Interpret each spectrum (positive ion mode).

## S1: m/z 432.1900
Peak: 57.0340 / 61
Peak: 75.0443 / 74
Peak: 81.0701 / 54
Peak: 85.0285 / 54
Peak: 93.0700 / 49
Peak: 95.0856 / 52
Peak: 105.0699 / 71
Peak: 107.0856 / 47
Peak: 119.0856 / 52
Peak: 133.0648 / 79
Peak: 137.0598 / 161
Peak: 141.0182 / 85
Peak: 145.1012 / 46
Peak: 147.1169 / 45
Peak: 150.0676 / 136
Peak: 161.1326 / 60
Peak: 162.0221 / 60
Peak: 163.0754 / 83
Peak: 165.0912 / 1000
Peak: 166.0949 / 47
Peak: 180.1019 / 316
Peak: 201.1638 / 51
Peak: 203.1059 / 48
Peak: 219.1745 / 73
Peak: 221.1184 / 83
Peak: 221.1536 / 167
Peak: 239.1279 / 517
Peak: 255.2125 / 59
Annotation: Low-mass fragments fit 161.1326 C12H17+, 119.0856 C9H11+, 105.0699 C8H9+, 95.0856 C7H11+, 85.0285 C4H5O2+, 81.0701 C6H9+, 75.0443 C3H7O2+, 57.0340 C3H5O+. Eluted at 2.9 min.

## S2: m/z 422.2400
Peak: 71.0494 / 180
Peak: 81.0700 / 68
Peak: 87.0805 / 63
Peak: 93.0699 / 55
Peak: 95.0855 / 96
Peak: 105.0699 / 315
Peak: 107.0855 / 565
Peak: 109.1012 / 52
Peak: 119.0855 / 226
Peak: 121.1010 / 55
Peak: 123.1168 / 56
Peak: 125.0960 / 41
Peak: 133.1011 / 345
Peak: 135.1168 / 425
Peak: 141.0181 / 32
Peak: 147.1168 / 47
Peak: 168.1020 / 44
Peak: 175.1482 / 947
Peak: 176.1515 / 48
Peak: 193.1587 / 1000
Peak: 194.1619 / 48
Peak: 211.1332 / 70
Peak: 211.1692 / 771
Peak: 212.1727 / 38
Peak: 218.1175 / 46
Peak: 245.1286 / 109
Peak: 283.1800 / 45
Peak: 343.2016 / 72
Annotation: Low-mass fragments fit 135.1168 C10H15+, 133.1011 C10H13+, 123.1168 C9H15+, 121.1010 C9H13+, 119.0855 C9H11+, 109.1012 C8H13+, 107.0855 C8H11+, 105.0699 C8H9+, 95.0855 C7H11+, 93.0699 C7H9+, 87.0805 C5H11O+, 81.0700 C6H9+, 71.0494 C4H7O+. Tentative formulas, best first: C19H36NO9+ (91% of fragment height). Eluted at 2.8 min.

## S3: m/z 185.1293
Peak: 81.0701 / 62 C6H9+ loss of C3H8N2O2
Peak: 83.0857 / 128 C6H11+ loss of C3H6N2O2
Peak: 93.0700 / 40 C7H9+ loss of C2H8N2O2
Peak: 95.0492 / 38
Peak: 98.0601 / 65 C5H8NO+ loss of C4H9NO
Peak: 100.0757 / 64 C5H10NO+ loss of C4H7NO
Peak: 107.0856 / 50 C8H11+ loss of CH6N2O2
Peak: 109.0648 / 97 C7H9O+ loss of C2H8N2O
Peak: 111.0804 / 31
Peak: 121.1012 / 60
Peak: 124.1203 / 33
Peak: 125.0598 / 86 C7H9O2+ loss of C2H8N2
Peak: 125.1073 / 242 C7H13N2+ loss of C2H4O2
Peak: 126.0914 / 1000 C7H12NO+ loss of C2H5NO
Peak: 139.1118 / 33
Peak: 143.1179 / 134 C7H15N2O+ loss of C2H2O
Peak: 149.0963 / 34
Peak: 153.0547 / 232
Peak: 154.0625 / 35
Peak: 167.1066 / 32
Peak: 185.1288 / 200 C9H17N2O2+ (precursor)
Annotation: Ion C9H17N2O2+, likely [M+H]+ of C9H16N2O2; structure open. Eluted at 2.7 min.
Structure candidates for C9H16N2O2 [M+H]+, most likely first: N-[3-(2-oxopyrrolidin-1-yl)propyl]acetamide, CC(=O)NCCCN1CCCC1=O: 0.35; something else: 0.65

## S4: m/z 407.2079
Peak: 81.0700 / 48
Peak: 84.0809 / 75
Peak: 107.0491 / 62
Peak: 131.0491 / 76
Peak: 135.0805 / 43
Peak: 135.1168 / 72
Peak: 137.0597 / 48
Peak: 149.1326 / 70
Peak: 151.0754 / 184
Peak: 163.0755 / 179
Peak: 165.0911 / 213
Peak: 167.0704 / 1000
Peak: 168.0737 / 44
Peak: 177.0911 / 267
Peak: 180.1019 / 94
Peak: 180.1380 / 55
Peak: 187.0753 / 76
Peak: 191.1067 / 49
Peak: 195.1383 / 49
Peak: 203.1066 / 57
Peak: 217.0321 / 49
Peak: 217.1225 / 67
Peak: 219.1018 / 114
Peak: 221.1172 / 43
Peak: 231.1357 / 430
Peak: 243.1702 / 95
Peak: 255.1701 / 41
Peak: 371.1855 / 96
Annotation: Low-mass fragments fit 149.1326 C11H17+, 135.1168 C10H15+, 107.0491 C7H7O+, 84.0809 C5H10N+. Tentative formulas, best first: C23H27N4O3+ (100% of fragment height). Eluted at 2.9 min.

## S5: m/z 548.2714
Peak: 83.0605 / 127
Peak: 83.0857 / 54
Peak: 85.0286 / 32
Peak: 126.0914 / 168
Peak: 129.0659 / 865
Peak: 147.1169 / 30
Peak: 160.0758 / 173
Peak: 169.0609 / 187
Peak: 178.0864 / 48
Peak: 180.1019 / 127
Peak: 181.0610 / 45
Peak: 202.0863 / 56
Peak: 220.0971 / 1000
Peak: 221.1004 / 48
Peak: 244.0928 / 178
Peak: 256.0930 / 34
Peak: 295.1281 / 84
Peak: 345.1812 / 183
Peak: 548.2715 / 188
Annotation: Low-mass fragments fit 169.0609 C7H9N2O3+, 129.0659 C5H9N2O2+, 126.0914 C7H12NO+, 83.0857 C6H11+, 83.0605 C4H7N2+. Tentative formulas, best first: C26H38N5O8+ (100% of fragment height). Eluted at 2.7 min.

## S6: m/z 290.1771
Peak: 67.0546 / 86 C5H7+
Peak: 71.0494 / 213 C4H7O+
Peak: 81.0700 / 124 C6H9+
Peak: 85.0649 / 161 C5H9O+
Peak: 91.0543 / 77 C7H7+ loss of C7H21NO3S
Peak: 93.0699 / 125 C7H9+ loss of C7H19NO3S
Peak: 97.0649 / 111 C6H9O+ loss of C8H19NO2S
Peak: 107.0856 / 82 C8H11+ loss of C6H17NO3S
Peak: 109.1012 / 84 C8H13+ loss of C6H15NO3S
Peak: 111.0805 / 175 C7H11O+ loss of C7H17NO2S
Peak: 119.0856 / 372 C9H11+ loss of C5H17NO3S
Peak: 133.1012 / 197 C10H13+ loss of C4H15NO3S
Peak: 135.1168 / 319 C10H15+ loss of C4H13NO3S
Peak: 137.0960 / 95 C9H13O+ loss of C5H15NO2S
Peak: 147.1168 / 105 C11H15+ loss of C3H13NO3S
Peak: 149.1326 / 503 C11H17+ loss of C3H11NO3S
Peak: 159.1169 / 226 C12H15+ loss of C2H13NO3S
Peak: 167.0890 / 161
Peak: 167.1431 / 157 C11H19O+ loss of C3H9NO2S
Peak: 175.0753 / 95
Peak: 177.1274 / 476 C12H17O+ loss of C2H11NO2S
Peak: 185.0995 / 499 C10H17OS+ loss of C4H11NO2
Peak: 195.1379 / 475 C12H19O2+ loss of C2H9NOS
Peak: 199.1150 / 97 C11H19OS+ loss of C3H9NO2
Peak: 213.1485 / 269 C12H21O3+ loss of C2H7NS
Peak: 227.1102 / 342 C12H19O2S+ loss of C2H9NO
Peak: 273.1516 / 1000 C14H25O3S+ loss of NH3
Peak: 290.1782 / 194 C14H28NO3S+ (precursor)
Annotation: Tentative composition C14H28NO3S+. Eluted at 2.9 min.

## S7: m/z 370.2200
Peak: 60.0813 / 285 C3H10N+
Peak: 67.0546 / 87 C5H7+
Peak: 81.0700 / 83 C6H9+
Peak: 85.0285 / 692 C4H5O2+
Peak: 91.0542 / 65 C7H7+
Peak: 93.0699 / 113 C7H9+
Peak: 95.0855 / 98 C7H11+
Peak: 97.0648 / 86 C6H9O+
Peak: 107.0855 / 125 C8H11+
Peak: 109.1012 / 78 C8H13+
Peak: 119.0856 / 109 C9H11+
Peak: 121.1011 / 139 C9H13+
Peak: 125.0597 / 103 C7H9O2+
Peak: 131.0856 / 96 C10H11+
Peak: 133.1012 / 107 C10H13+
Peak: 135.0804 / 78 C9H11O+
Peak: 135.1168 / 164 C10H15+
Peak: 144.1019 / 83 C7H14NO2+
Peak: 145.1012 / 190 C11H13+
Peak: 149.0962 / 288 C10H13O+
Peak: 149.1324 / 92 C11H17+
Peak: 163.1119 / 319 C11H15O+
Peak: 173.0961 / 157 C12H13O+ loss of C7H19NO5
Peak: 175.1483 / 89 C13H19+ loss of C6H13NO6
Peak: 177.1638 / 80 C13H21+ loss of C6H11NO6
Peak: 191.1067 / 467 C12H15O2+ loss of C7H17NO4
Peak: 209.1172 / 156 C12H17O3+ loss of C7H15NO3
Peak: 370.2227 / 1000 C19H32NO6+ (precursor)
Annotation: Ion formula C19H32NO6+; adduct and structure open. Eluted at 2.8 min.

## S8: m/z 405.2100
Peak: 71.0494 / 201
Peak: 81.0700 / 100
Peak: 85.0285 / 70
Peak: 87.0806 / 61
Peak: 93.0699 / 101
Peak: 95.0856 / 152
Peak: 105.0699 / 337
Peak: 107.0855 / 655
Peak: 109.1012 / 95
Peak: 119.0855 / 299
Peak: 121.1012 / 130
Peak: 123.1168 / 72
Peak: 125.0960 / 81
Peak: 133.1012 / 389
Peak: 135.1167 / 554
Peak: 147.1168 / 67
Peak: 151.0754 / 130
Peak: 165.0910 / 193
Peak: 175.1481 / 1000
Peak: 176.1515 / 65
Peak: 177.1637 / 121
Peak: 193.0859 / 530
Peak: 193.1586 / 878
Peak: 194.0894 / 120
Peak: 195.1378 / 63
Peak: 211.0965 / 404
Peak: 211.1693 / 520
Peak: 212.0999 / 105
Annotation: Low-mass fragments fit 147.1168 C11H15+, 135.1167 C10H15+, 133.1012 C10H13+, 125.0960 C8H13O+, 123.1168 C9H15+, 121.1012 C9H13+, 119.0855 C9H11+, 109.1012 C8H13+, 107.0855 C8H11+, 105.0699 C8H9+, 95.0856 C7H11+, 93.0699 C7H9+, 87.0806 C5H11O+, 85.0285 C4H5O2+, 81.0700 C6H9+, 71.0494 C4H7O+. Tentative formulas, best first: C19H33O9+ (94% of fragment height); C23H33O4S+ (94% of fragment height). Eluted at 2.8 min.

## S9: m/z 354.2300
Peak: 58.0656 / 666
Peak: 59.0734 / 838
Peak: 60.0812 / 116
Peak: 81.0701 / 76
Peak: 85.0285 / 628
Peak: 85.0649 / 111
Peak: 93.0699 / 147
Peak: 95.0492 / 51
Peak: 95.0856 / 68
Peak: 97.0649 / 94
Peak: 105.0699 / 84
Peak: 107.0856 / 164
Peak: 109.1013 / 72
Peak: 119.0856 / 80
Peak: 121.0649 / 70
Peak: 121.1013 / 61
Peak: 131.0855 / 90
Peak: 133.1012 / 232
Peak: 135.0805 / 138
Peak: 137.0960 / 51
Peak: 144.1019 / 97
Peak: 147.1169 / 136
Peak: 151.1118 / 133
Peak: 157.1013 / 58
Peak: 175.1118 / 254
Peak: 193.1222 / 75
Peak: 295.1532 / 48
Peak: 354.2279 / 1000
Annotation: Low-mass fragments fit 151.1118 C10H15O+, 147.1169 C11H15+, 144.1019 C7H14NO2+, 135.0805 C9H11O+, 133.1012 C10H13+, 131.0855 C10H11+, 121.1013 C9H13+, 121.0649 C8H9O+, 119.0856 C9H11+, 109.1013 C8H13+, 107.0856 C8H11+, 105.0699 C8H9+, 97.0649 C6H9O+, 95.0856 C7H11+, 95.0492 C6H7O+, 93.0699 C7H9+, 85.0649 C5H9O+, 85.0285 C4H5O2+, 81.0701 C6H9+, 60.0812 C3H10N+, 58.0656 C3H8N+. Commonly read as 85.0285 (the acylcarnitine marker), though other structures fit. Tentative formulas, best first: C16H36NO5S+ (100% of fragment height). Eluted at 2.9 min.

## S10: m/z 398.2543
Peak: 60.0813 / 182 C3H10N+
Peak: 67.0546 / 58 C5H7+
Peak: 81.0701 / 78 C6H9+
Peak: 85.0285 / 134 C4H5O2+
Peak: 85.0649 / 33 C5H9O+
Peak: 91.0542 / 112 C7H7+
Peak: 93.0699 / 79 C7H9+
Peak: 95.0855 / 30 C7H11+
Peak: 97.0648 / 54 C6H9O+
Peak: 105.0699 / 41 C8H9+
Peak: 107.0855 / 44 C8H11+
Peak: 109.1012 / 94 C8H13+
Peak: 111.0805 / 38 C7H11O+
Peak: 117.0699 / 180 C9H9+
Peak: 119.0856 / 550 C9H11+
Peak: 131.0855 / 48 C10H11+
Peak: 133.1012 / 109 C10H13+
Peak: 135.1168 / 155 C10H15+
Peak: 137.0961 / 108 C9H13O+
Peak: 144.1020 / 83 C7H14NO2+
Peak: 149.1325 / 80 C11H17+
Peak: 159.1169 / 274 C12H15+
Peak: 177.1274 / 152 C12H17O+
Peak: 195.1379 / 87 C12H19O2+
Peak: 213.0758 / 39 C10H13O5+ loss of C11H23NO
Peak: 219.1380 / 37 C14H19O2+ loss of C7H17NO4
Peak: 237.1485 / 37 C14H21O3+ loss of C7H15NO3
Peak: 398.2540 / 1000 C21H36NO6+ (precursor)
Annotation: Ion C21H36NO6+, likely [M+H]+ of C21H35NO6; structure open. Eluted at 2.9 min.

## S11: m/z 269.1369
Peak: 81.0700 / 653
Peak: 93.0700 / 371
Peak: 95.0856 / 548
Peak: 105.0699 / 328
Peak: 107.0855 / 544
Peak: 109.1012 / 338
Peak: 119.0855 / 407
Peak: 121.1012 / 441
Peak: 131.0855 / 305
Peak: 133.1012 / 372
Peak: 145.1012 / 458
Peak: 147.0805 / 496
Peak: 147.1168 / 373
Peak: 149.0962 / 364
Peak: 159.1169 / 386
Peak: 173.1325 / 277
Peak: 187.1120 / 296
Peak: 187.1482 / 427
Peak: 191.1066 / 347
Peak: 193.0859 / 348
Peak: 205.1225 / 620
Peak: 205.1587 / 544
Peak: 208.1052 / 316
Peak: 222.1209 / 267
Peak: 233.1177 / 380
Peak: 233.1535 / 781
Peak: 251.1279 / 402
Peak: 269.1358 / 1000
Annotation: Low-mass fragments fit 159.1169 C12H15+, 149.0962 C10H13O+, 147.1168 C11H15+, 145.1012 C11H13+, 133.1012 C10H13+, 131.0855 C10H11+, 121.1012 C9H13+, 119.0855 C9H11+, 109.1012 C8H13+, 107.0855 C8H11+, 105.0699 C8H9+, 95.0856 C7H11+, 93.0700 C7H9+, 81.0700 C6H9+. Eluted at 2.9 min.

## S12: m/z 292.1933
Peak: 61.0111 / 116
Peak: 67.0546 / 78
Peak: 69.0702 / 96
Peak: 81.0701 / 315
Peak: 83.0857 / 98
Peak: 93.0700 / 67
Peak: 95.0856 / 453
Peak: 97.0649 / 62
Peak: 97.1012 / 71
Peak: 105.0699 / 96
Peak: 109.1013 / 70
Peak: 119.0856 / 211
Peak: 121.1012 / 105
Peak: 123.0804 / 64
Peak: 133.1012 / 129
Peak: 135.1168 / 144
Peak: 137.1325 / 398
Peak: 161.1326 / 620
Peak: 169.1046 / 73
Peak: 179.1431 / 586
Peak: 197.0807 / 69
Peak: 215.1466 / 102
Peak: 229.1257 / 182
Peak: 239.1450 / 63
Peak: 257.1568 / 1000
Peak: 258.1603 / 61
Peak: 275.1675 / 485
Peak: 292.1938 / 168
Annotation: Mass differences fit NH3 to 275.1675, H2O + NH3 to 257.1568. Tentative formulas, best first: C14H30NO3S+ (97% of fragment height). If C14H30NO3S+: assigned ions: 275.1675 C14H27O3S+, 257.1568 C14H25O2S+, 229.1257 C12H21O2S+, 215.1466 C12H23OS+, 179.1431 C12H19O+, 161.1326 C12H17+, 137.1325 C10H17+, 135.1168 C10H15+, 133.1012 C10H13+, 123.0804 C8H11O+, 121.1012 C9H13+, 119.0856 C9H11+, 109.1013 C8H13+, 105.0699 C8H9+, 97.1012 C7H13+, 97.0649 C6H9O+, 95.0856 C7H11+, 93.0700 C7H9+, 83.0857 C6H11+, 81.0701 C6H9+, 69.0702 C5H9+, 67.0546 C5H7+, 61.0111 C2H5S+. Eluted at 2.9 min.

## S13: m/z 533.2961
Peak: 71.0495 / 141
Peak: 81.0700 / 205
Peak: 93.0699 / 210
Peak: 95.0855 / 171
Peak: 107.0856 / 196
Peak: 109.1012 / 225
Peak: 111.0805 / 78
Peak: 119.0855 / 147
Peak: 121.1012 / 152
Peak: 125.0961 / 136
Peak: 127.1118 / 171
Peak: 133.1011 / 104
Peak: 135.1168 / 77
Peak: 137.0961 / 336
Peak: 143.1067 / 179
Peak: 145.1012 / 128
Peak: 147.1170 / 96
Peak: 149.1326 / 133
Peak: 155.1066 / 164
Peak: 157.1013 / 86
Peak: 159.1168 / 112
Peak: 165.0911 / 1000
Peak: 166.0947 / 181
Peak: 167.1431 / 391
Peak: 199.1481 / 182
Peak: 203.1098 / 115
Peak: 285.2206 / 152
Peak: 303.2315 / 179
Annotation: Tentative formulas, best first: C26H45O11+ (95% of fragment height). If right, neutral C26H44O11, [M+H]+. If C26H45O11+: fragments: 303.2315 C20H31O2+, 285.2206 C20H29O+, 199.1481 C15H19+, 167.1431 C11H19O+, 165.0911 C10H13O2+, 159.1168 C12H15+, 157.1013 C12H13+, 155.1066 C9H15O2+, 149.1326 C11H17+, 147.1170 C11H15+, 145.1012 C11H13+, 143.1067 C8H15O2+, 137.0961 C9H13O+, 135.1168 C10H15+, 133.1011 C10H13+, 127.1118 C8H15O+, 125.0961 C8H13O+, 121.1012 C9H13+, 119.0855 C9H11+, 111.0805 C7H11O+, 109.1012 C8H13+, 107.0856 C8H11+, 95.0855 C7H11+, 93.0699 C7H9+, 81.0700 C6H9+, 71.0495 C4H7O+. Eluted at 2.9 min.

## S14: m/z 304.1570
Peak: 67.0546 / 65 C5H7+
Peak: 79.0544 / 72 C6H7+
Peak: 81.0701 / 81 C6H9+
Peak: 91.0542 / 48 C7H7+
Peak: 97.0648 / 82 C6H9O+
Peak: 107.0491 / 178 C7H7O+ loss of C7H19NO3S
Peak: 107.0856 / 51 C8H11+ loss of C6H15NO4S
Peak: 119.0855 / 88 C9H11+ loss of C5H15NO4S
Peak: 121.1012 / 269 C9H13+ loss of C5H13NO4S
Peak: 131.0856 / 253 C10H11+ loss of C4H15NO4S
Peak: 135.1169 / 135 C10H15+ loss of C4H11NO4S
Peak: 145.1012 / 517 C11H13+ loss of C3H13NO4S
Peak: 149.0962 / 194 C10H13O+ loss of C4H13NO3S
Peak: 155.0856 / 50 C12H11+ loss of C2H15NO4S
Peak: 163.1119 / 463 C11H15O+ loss of C3H11NO3S
Peak: 173.0962 / 287 C12H13O+ loss of C2H13NO3S
Peak: 181.0681 / 46
Peak: 181.1223 / 143 C11H17O2+ loss of C3H9NO2S
Peak: 191.1067 / 1000 C12H15O2+ loss of C2H11NO2S
Peak: 192.1107 / 56
Peak: 209.1174 / 855 C12H17O3+ loss of C2H9NOS
Peak: 210.1208 / 51
Peak: 223.0787 / 81 C12H15O2S+ loss of C2H11NO2
Peak: 227.1280 / 479 C12H19O4+ loss of C2H7NS
Peak: 241.0893 / 55 C12H17O3S+ loss of C2H9NO
Peak: 269.1193 / 48
Peak: 287.1308 / 427 C14H23O4S+ loss of NH3
Peak: 304.1573 / 120 C14H26NO4S+ (precursor)
Annotation: Tentative composition C14H26NO4S+. A better scan would help confirm this. Eluted at 2.7 min.

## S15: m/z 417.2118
Peak: 67.0546 / 67 C5H7+
Peak: 69.0702 / 55 C5H9+
Peak: 71.0494 / 112 C4H7O+
Peak: 81.0337 / 60 C5H5O+
Peak: 81.0701 / 145 C6H9+
Peak: 85.0285 / 116 C4H5O2+
Peak: 93.0699 / 86 C7H9+
Peak: 95.0856 / 184 C7H11+
Peak: 99.0805 / 117 C6H11O+
Peak: 107.0855 / 138 C8H11+
Peak: 109.1013 / 151 C8H13+
Peak: 119.0855 / 68 C9H11+
Peak: 121.1012 / 110 C9H13+
Peak: 123.1168 / 49 C9H15+
Peak: 125.0961 / 103 C8H13O+
Peak: 133.1011 / 88 C10H13+
Peak: 135.1168 / 83 C10H15+
Peak: 137.0961 / 85 C9H13O+
Peak: 145.1011 / 66 C11H13+
Peak: 147.1168 / 55 C11H15+
Peak: 149.0962 / 51 C10H13O+
Peak: 177.1639 / 72 C13H21+
Peak: 181.0860 / 50 C10H13O3+
Peak: 187.1482 / 138 C14H19+
Peak: 205.1588 / 255 C14H21O+
Peak: 223.1694 / 1000 C14H23O2+ loss of C6H10O7
Peak: 224.1729 / 64
Peak: 241.1797 / 257 C14H25O3+ loss of C6H8O6
Annotation: Ion C20H33O9+, likely [M+H]+ of C20H32O9; structure open. Eluted at 2.8 min.

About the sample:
Organism or sample type: Homo sapiens
Acquired on: Q Exactive
Run details: material: urine; extract: methanol; clinical group: healthy; method: C18 positive ESI, Q Exactive
Study: Amerindians UrbanizationGradient
